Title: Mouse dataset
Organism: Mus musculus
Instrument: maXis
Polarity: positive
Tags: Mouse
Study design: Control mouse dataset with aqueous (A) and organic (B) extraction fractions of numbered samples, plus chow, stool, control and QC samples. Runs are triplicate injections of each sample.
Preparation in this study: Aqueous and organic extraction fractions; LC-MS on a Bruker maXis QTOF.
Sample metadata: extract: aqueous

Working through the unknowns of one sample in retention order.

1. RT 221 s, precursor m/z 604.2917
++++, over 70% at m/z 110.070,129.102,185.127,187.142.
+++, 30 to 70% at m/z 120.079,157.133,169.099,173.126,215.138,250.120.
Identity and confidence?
Not annotated.

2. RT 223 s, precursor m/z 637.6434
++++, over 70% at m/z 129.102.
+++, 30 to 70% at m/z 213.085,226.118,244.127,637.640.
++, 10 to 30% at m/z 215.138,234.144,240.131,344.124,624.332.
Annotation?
Unknown.

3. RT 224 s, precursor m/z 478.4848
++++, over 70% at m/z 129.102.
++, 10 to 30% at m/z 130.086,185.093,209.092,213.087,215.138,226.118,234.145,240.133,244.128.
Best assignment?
No confident match or formula.

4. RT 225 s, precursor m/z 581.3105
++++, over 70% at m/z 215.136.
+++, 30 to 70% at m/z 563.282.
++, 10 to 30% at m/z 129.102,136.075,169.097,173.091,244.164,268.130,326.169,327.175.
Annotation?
Not annotated.

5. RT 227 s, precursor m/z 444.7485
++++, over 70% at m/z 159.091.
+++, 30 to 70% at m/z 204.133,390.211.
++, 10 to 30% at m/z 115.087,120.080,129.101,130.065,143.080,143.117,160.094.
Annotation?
Low-mass fragments fit 130.065 C9H8N+, 115.087 C5H11N2O+.

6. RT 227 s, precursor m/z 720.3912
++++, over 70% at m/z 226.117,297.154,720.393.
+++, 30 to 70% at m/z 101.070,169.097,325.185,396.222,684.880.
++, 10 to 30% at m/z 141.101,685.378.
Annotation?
Low-mass fragments fit 101.070 C4H9N2O+.

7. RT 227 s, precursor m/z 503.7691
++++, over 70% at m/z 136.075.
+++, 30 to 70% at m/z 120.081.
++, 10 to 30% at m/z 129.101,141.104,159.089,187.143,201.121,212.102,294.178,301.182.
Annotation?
Unknown.

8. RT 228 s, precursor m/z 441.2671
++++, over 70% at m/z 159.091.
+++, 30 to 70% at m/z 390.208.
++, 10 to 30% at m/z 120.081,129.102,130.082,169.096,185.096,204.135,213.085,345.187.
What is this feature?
No annotation.

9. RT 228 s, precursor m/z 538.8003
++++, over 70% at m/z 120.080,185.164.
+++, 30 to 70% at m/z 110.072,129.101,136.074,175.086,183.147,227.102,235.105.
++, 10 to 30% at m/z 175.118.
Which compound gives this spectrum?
No confident match or formula.

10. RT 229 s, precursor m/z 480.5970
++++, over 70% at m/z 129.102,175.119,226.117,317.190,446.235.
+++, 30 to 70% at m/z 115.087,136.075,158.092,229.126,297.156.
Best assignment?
Low-mass fragments fit 115.087 C5H11N2O+.

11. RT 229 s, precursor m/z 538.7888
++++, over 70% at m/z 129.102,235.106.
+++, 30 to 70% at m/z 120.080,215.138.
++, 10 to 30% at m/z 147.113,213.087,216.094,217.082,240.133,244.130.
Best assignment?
Unassigned.

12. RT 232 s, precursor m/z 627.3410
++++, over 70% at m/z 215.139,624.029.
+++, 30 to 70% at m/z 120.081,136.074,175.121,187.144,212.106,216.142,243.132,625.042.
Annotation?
Unknown.

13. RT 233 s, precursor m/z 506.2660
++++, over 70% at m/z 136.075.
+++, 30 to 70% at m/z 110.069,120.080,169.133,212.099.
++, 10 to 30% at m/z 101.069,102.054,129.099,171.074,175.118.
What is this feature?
Low-mass fragments fit 102.054 C4H8NO2+.

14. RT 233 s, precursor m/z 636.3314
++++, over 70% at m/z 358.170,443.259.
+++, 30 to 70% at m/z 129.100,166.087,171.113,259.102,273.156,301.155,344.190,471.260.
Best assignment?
Likely formula C29H45N7O9 ([M+H]+, ion C29H46N7O9+).
Fragment ions: m/z 171.113 C8H15N2O2+ | m/z 358.170 C14H24N5O6+

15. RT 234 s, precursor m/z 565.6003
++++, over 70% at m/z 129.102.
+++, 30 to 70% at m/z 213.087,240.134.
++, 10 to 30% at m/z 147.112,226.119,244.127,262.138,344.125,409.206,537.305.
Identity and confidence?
No annotation.

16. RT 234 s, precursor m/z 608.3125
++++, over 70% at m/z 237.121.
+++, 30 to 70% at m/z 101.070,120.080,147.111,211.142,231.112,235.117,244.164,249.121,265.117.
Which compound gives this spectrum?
Low-mass fragments fit 147.111 C6H15N2O2+, 101.070 C4H9N2O+.

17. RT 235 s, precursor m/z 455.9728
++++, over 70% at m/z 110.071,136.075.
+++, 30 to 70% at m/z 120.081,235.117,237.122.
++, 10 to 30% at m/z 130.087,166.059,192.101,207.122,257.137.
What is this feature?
Low-mass fragments fit 130.087 C6H12NO2+.

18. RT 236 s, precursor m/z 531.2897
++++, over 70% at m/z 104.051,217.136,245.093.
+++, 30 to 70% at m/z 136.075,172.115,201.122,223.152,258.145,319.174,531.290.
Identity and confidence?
Unknown.

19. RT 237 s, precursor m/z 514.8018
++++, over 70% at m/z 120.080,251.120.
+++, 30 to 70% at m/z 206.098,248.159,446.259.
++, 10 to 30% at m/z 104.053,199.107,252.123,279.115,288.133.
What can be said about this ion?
No annotation.

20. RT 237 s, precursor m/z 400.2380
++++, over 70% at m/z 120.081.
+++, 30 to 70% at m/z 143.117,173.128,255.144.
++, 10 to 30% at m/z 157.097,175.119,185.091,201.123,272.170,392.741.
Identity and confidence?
Unassigned.

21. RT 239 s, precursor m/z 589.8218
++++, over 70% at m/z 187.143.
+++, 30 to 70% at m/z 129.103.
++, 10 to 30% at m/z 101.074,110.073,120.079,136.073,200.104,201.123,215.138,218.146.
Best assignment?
Not annotated.

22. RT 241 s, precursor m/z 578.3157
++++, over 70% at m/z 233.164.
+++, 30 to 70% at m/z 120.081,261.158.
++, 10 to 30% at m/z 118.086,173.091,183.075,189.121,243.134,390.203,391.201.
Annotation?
Likely formula C28H43N5O8 ([M+H]+, ion C28H44N5O8+).
Candidates for C28H43N5O8 [M+H]+, with the chance of each: 8% CCC(C)C(NC(=O)C(N)Cc1ccccc1)C(=O)NC(CCC(=O)O)C(=O)NC(C)C(=O)NC(C(=O)O)C(C)C (in silico) | 5% CC(C)CC(NC(=O)C(N)Cc1ccccc1)C(=O)NC(CCC(=O)O)C(=O)NC(C)C(=O)NC(C(=O)O)C(C)C (in silico) | 87% something else
Fragment ions: m/z 118.086 C5H12NO2+ | m/z 173.091 C7H13N2O3+ | m/z 183.075 C8H11N2O3+ | m/z 233.164 C14H21N2O+ | m/z 243.134 C11H19N2O4+ | m/z 261.158 C15H21N2O2+

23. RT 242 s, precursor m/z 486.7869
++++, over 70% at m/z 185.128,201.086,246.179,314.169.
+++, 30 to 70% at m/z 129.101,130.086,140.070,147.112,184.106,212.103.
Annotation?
Low-mass fragments fit 130.086 C6H12NO2+.

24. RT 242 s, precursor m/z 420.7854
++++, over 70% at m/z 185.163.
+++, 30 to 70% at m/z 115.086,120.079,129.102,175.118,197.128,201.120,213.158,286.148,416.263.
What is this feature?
Low-mass fragments fit 115.086 C5H11N2O+.

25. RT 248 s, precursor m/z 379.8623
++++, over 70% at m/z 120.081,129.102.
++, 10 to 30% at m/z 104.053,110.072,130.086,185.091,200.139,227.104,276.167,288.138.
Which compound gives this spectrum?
No annotation.

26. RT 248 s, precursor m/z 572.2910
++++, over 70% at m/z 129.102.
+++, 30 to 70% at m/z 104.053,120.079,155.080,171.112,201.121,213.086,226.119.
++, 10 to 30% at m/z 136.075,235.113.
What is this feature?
Unassigned.

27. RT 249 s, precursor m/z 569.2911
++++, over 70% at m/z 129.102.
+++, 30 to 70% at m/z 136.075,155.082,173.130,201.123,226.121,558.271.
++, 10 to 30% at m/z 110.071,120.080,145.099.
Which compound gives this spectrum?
Not annotated.

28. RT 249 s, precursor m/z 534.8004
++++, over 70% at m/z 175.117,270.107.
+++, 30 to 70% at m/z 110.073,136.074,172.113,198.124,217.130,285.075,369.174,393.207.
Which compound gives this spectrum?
Unknown.

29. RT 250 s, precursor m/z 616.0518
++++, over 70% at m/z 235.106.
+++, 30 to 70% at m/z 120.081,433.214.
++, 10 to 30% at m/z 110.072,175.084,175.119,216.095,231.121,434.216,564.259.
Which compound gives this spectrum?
No confident match or formula.

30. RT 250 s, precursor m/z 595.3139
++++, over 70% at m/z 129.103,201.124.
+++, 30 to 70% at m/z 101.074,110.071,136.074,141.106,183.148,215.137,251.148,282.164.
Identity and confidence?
Unassigned.
